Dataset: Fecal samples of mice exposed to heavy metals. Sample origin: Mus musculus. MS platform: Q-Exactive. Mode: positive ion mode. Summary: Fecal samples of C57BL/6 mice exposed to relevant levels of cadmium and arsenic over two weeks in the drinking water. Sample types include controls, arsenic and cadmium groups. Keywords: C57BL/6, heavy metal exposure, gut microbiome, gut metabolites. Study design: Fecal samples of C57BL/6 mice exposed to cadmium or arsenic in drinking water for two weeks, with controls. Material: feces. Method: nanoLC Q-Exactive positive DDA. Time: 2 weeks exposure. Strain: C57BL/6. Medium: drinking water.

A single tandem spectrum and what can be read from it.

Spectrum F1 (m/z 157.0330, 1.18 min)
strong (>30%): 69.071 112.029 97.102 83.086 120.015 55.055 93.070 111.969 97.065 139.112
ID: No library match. Formula: undetermined. By mass alone: 97.065 C6H9O+, 93.070 C7H9+, 69.071 C5H9+, 55.055 C4H7+.
